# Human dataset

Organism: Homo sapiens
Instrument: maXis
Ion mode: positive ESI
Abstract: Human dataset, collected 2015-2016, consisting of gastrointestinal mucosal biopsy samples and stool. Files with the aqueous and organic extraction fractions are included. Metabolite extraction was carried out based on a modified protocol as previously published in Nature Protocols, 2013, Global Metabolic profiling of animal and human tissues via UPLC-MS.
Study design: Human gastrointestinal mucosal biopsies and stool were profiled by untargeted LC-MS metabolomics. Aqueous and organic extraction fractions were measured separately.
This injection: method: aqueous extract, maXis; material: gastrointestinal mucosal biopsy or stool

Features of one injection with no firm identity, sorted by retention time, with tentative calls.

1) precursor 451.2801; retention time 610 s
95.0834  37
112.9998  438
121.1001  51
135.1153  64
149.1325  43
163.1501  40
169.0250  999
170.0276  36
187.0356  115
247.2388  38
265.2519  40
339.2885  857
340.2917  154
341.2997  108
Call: [M+H]+ of C22H43O7P; a weak lead is CCCCCCCCC=CCCCCCCCC(=O)OCC(O)COP(=O)(O)OC or something close to it. Class: Glycerophospholipids. Confidence 0.52.
Ranked candidates for C22H43O7P [M+H]+: 52% CCCCCCCCC=CCCCCCCCC(=O)OCC(O)COP(=O)(O)OC; 8% CCCCCCCCC=CCCCCCCCC(=O)OC(CO)COP(=O)(O)OC; 40% other

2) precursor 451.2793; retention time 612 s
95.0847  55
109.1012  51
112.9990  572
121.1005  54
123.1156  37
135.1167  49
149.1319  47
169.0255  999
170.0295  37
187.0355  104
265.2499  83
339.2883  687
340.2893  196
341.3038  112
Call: [M+H]+ of C22H43O7P; a weak lead is CCCCCCCCC=CCCCCCCCC(=O)OCC(O)COP(=O)(O)OC or something close to it. Class: Glycerophospholipids. Confidence 0.51.
Ranked candidates for C22H43O7P [M+H]+: 51% CCCCCCCCC=CCCCCCCCC(=O)OCC(O)COP(=O)(O)OC; 8% CCCCCCCCC=CCCCCCCCC(=O)OC(CO)COP(=O)(O)OC; 41% other

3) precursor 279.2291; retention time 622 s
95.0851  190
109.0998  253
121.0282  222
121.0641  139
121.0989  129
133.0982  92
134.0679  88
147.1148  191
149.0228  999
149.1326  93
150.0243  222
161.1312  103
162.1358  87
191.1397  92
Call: The ion is C18H31O2+. A better scan would help confirm this. Some main peaks are unassigned, so the spectrum may be mixed.

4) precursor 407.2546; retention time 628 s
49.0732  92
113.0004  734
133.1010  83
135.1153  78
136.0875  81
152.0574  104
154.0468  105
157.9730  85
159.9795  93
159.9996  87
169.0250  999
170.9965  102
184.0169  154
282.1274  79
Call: Best ion formula, uncertain: C20H40O6P+. Confidence 0.52.
Ranked candidates for C20H39O6P [M+H]+: 10% (4-hexadecanoyloxy-3-oxobutyl)phosphonic acid, CCCCCCCCCCCCCCCC(=O)OCC(=O)CCP(=O)(O)O; 90% other

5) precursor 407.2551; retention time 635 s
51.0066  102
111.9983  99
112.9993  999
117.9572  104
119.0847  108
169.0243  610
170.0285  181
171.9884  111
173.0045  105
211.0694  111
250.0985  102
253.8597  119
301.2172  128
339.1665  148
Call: Fragments with one fitting formula: 119.0847 C9H11+.

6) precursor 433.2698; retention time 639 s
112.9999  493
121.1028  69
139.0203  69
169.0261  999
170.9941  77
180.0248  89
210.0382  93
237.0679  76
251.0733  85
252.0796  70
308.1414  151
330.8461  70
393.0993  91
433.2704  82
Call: Best ion formula, uncertain: C22H42O6P+. Class: Glycerophospholipids. Confidence 0.80.
Ranked candidates for C22H41O6P [M+H]+: 8% CCCCCCC1CC1CCCCCCCCCC(=O)OCC1COP(=O)(O)O1; 7% CCCCCCCCC=CCCCCCCCC(=O)OCC1COP(=O)(OC)O1; 85% other

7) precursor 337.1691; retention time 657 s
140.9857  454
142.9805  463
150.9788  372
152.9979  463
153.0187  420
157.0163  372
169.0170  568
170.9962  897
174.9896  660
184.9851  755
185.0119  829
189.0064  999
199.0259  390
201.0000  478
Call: Reads as metal adduct ion. Confidence 0.62.

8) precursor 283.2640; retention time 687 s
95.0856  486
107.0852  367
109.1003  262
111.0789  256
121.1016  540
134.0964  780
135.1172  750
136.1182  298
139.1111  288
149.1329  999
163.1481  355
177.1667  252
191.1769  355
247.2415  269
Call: Mass differences fit 2 H2O to 247.2415. Best ion formula, uncertain: C18H35O2+. A better scan would help confirm this.

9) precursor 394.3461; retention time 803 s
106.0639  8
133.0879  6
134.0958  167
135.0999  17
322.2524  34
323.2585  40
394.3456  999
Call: [M+H]+ of C28H43N; best candidate, uncertain: DODPA, CC(C)(C)CC(C)(C)c1ccc(Nc2ccc(C(C)(C)CC(C)(C)C)cc2)cc1. Class: Benzene and substituted derivatives. Confidence 0.57.
Ranked candidates for C28H43N [M+H]+: 57% DODPA, CC(C)(C)CC(C)(C)c1ccc(Nc2ccc(C(C)(C)CC(C)(C)C)cc2)cc1; 12% CCCCCC(C)(C)c1ccc(Nc2ccc(C(C)(C)CCCCC)cc2)cc1; 4% CCC(C)(C)C(C)(C)c1ccc(Nc2ccc(C(C)(C)C(C)(C)CC)cc2)cc1; 27% other

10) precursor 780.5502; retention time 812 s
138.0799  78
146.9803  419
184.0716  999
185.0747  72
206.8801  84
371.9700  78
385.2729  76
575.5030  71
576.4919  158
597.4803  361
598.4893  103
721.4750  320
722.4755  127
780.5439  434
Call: Mass differences fit C3H9N to 721.4750. Likely formula C44H78NO8P ([M+H]+, ion C44H79NO8P+). Class: Glycerophospholipids. Confidence 0.84.

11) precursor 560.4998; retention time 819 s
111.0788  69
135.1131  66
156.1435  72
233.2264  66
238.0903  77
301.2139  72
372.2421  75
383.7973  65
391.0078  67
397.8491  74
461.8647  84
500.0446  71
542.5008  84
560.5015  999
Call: The ion is C34H67NNaO3+. This ion alone may not settle the call.

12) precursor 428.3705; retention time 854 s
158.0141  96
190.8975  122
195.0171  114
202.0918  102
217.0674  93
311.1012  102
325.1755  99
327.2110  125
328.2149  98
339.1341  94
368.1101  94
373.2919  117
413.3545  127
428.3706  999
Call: Best ion formula, uncertain: C25H50NO4+. A better scan would help confirm this.

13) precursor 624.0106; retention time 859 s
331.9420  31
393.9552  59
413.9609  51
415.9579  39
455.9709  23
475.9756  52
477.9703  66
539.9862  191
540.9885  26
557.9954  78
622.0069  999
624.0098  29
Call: Reads as inorganic or metal-containing ion. Confidence 0.80.

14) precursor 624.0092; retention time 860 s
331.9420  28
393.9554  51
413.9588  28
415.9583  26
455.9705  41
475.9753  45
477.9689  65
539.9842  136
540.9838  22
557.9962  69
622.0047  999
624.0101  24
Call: Reads as inorganic or metal-containing ion. Confidence 0.80.

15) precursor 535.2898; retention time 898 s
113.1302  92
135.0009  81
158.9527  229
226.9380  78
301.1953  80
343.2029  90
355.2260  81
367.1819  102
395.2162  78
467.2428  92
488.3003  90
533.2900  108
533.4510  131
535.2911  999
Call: Mass differences fit C6H12O6 to 355.2260.

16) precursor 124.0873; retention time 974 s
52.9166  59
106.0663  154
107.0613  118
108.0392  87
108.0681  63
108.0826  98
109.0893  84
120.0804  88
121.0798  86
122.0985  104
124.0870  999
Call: Mass differences fit NH3 to 107.0613. The ion is C6H10N3+. A better scan would help confirm this.

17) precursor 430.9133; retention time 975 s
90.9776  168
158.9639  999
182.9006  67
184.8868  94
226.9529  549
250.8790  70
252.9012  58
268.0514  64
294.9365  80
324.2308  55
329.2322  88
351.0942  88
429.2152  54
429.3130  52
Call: Reads as inorganic or metal-containing ion. Confidence 0.80.

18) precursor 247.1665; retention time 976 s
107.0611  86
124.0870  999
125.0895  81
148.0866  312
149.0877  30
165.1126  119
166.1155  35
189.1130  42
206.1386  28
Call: Best ion formula, uncertain: C12H19N6+. Confidence 0.74.

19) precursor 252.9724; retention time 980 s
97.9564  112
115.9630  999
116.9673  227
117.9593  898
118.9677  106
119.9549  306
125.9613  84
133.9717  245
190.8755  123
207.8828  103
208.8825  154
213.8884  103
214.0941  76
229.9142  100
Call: Reads as inorganic or metal-containing ion. Confidence 0.80.

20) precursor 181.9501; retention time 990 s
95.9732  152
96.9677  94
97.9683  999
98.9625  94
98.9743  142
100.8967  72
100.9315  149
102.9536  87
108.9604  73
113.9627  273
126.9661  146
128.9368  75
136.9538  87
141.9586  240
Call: Reads as inorganic or metal-containing ion. Confidence 0.80.

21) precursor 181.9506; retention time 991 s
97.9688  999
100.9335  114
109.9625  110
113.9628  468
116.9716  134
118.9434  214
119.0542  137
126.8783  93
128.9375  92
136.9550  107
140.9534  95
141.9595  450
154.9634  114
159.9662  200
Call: Reads as inorganic or metal-containing ion. A better scan would help confirm this. Confidence 0.78.

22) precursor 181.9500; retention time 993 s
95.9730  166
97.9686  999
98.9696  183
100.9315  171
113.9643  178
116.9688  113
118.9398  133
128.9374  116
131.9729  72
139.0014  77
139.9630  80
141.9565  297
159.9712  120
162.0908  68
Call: Reads as inorganic or metal-containing ion. Confidence 0.80.

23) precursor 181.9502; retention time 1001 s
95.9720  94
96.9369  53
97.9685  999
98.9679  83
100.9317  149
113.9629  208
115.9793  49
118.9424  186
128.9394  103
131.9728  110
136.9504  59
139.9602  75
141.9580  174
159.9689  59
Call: Reads as inorganic or metal-containing ion. Confidence 0.80.
